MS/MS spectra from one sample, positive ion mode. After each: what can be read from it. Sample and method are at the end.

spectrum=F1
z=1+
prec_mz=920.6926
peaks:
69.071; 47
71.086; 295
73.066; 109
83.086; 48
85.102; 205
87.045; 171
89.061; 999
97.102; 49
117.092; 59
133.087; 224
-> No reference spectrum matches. No confident formula. Fragments with one fitting formula: 117.092 C6H13O2+. It comes off at 8.0 min.

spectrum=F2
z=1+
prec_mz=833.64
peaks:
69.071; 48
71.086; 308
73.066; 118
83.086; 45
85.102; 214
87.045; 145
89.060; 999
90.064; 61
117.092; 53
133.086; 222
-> [M+NH4]+ of C42H86O14; a weak lead is CCCCCCCCCCCCCCCCOCCOCCOCCOCCOCCOCCOCCOCCOCCOCCOCCOCCOCCO or something close to it. Class: Organooxygen compounds. The selected precursor is its M+1 isotope peak. Confidence 0.51. It comes off at 8.1 min.

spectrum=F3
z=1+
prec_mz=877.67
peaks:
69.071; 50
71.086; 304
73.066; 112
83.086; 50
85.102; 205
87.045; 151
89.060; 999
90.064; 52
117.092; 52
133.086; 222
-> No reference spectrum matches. No confident formula. Fragments with one fitting formula: 117.092 C6H13O2+, 89.060 C4H9O2+, 87.045 C4H7O2+, 85.102 C6H13+. Commonly read as 89.060 (polyethylene glycol unit), though other structures fit. It comes off at 8.1 min.

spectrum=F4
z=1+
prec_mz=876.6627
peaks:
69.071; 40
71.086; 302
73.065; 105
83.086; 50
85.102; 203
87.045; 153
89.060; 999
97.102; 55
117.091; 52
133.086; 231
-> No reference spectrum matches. No confident formula. Fragments with one fitting formula: 117.091 C6H13O2+, 97.102 C7H13+, 89.060 C4H9O2+, 87.045 C4H7O2+, 85.102 C6H13+, 83.086 C6H11+, 73.065 C4H9O+, 71.086 C5H11+. Commonly read as 89.060 (polyethylene glycol unit), though other structures fit. It comes off at 8.1 min.

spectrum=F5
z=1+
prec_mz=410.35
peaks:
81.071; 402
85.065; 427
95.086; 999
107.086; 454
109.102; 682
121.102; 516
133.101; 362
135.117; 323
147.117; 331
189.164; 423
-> Ion formula C29H45O+; adduct and structure open. The selected precursor is its M+1 isotope peak. Confidence 0.95. It comes off at 8.0 min.

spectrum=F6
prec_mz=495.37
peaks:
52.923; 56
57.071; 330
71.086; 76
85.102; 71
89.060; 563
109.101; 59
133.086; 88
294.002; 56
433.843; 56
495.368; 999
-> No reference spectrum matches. No confident formula. Fragments with one fitting formula: 109.101 C8H13+, 85.102 C6H13+, 71.086 C5H11+. It comes off at 8.1 min.

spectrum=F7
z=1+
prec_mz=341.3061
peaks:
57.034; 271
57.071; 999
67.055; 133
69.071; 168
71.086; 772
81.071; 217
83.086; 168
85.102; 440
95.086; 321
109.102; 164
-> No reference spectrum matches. No confident formula. It comes off at 8.0 min.

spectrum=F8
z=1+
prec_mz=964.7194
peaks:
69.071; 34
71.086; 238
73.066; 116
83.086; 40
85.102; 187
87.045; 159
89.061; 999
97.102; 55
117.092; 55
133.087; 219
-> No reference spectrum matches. No confident formula. Fragments with one fitting formula: 117.092 C6H13O2+. It comes off at 8.0 min.

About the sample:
Sample origin: Euphorbiaceae
Acquired on: Q-Exactive Plus
Preparation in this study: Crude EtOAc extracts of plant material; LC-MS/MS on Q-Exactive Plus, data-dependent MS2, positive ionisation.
Setting: New Caledonia
Material: plant crude extract
Extract: ethyl acetate
Method: Q-Exactive Plus, ddMS2, positive mode
Title: New Caledonian Euphorbiaceae part2
